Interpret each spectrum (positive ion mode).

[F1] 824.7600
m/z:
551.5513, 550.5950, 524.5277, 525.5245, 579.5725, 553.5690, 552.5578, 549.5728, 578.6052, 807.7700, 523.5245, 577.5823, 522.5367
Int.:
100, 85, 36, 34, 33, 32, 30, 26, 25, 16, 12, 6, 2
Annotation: Ion formula probably C51H100NO6+. The selected precursor is its M+2 isotope peak. Retention time: 27.8 min.

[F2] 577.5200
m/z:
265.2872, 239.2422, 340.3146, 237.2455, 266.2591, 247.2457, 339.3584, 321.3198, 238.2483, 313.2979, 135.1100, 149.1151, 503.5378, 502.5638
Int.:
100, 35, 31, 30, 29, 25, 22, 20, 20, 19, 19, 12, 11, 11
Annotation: Composition C37H69O4+; not identified further. This scan alone may not settle the call. Retention time: 27.8 min.

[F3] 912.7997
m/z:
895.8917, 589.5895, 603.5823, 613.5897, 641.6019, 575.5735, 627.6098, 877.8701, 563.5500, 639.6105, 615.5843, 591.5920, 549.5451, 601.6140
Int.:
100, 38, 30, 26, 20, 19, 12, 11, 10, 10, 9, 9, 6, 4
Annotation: Ion formula probably C58H106NO6+. Retention time: 27.8 min.

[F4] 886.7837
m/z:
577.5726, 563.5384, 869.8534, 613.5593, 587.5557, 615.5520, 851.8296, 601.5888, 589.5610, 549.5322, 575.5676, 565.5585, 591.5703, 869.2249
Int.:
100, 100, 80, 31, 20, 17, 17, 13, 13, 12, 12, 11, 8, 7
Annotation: Ion formula probably C56H104NO6+. Retention time: 27.8 min.

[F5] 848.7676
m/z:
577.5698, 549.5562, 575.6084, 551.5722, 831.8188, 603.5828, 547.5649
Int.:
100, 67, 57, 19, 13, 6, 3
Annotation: Composition C53H102NO6+; not identified further. This scan alone may not settle the call. Retention time: 27.8 min.

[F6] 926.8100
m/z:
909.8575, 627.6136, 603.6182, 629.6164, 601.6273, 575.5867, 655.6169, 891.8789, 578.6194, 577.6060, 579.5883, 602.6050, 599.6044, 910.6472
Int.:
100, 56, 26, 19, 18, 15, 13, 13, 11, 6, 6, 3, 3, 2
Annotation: Ion formula probably C59H106NO6+. The selected precursor is its M+2 isotope peak. Retention time: 27.9 min.

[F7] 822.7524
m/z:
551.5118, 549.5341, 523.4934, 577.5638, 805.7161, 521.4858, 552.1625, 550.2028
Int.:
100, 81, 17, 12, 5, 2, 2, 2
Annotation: Ion formula probably C51H100NO6+. This scan alone may not settle the call. Retention time: 27.9 min.

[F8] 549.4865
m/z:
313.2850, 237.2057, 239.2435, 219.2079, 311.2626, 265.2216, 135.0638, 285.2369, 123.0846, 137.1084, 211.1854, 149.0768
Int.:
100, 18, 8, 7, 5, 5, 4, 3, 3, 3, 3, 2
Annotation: Composition C35H65O4+; not identified further. This scan alone may not settle the call. Much of the strong signal is not assigned to this ion. Retention time: 27.9 min.

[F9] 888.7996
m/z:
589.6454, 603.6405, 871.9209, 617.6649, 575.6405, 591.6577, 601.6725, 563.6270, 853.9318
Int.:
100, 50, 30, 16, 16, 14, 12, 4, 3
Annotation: Ion formula probably C56H106NO6+. Retention time: 27.9 min.

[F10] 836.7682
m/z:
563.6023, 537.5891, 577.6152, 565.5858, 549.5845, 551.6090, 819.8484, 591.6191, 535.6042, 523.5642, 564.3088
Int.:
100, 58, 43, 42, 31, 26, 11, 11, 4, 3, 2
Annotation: Composition C52H102NO6+; not identified further. Likely class: Glycerolipids. This scan alone may not settle the call. Retention time: 28.0 min.

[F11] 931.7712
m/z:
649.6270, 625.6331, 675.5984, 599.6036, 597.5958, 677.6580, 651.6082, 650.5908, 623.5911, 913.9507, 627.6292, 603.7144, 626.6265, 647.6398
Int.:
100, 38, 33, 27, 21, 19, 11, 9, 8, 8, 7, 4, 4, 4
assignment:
-, -, -, -, -, -, -, -, -, -, C40H83O4+, -, -, -
Annotation: Likely formula C59H104O6 ([M+Na]+, ion C59H104NaO6+). Likely class: Glycerolipids. This scan alone may not settle the call. Retention time: 28.0 min.

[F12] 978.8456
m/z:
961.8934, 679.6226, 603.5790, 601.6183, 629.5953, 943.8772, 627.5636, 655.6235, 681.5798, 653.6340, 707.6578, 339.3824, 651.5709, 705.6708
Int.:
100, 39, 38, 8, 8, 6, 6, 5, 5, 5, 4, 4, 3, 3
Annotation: Ion formula probably C63H112NO6+. Much of the strong signal is not assigned to this ion. Retention time: 28.1 min.

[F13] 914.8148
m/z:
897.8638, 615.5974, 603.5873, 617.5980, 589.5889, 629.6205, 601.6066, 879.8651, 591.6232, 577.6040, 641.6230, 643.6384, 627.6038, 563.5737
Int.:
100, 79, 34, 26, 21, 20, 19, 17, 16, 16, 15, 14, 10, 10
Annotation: Ion formula probably C58H108NO6+. Retention time: 28.1 min.

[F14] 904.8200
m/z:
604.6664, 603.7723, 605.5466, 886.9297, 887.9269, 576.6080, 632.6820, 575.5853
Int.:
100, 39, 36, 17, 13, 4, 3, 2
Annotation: Composition C57H108NO6+; not identified further. The selected precursor is its M+2 isotope peak. Retention time: 28.2 min.

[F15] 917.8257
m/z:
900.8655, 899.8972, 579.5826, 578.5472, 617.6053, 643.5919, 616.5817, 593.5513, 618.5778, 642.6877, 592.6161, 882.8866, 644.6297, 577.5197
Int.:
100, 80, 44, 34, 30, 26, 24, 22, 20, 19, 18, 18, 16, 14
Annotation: Ion formula probably C57H109N2O6+. This ion alone may not settle the call. Retention time: 28.2 min.

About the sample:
Organism or sample type: Homo sapiens
Instrument: LTQ Orbitrap Velos
Sample metadata: method: lipidomics LC-MS/MS positive mode, LTQ Orbitrap Velos; extract: chloroform/methanol lipid phase (MPLEx); time: 8 h; material: hepatocarcinoma cell line cells; treatment: Ebola virus infection
Dataset: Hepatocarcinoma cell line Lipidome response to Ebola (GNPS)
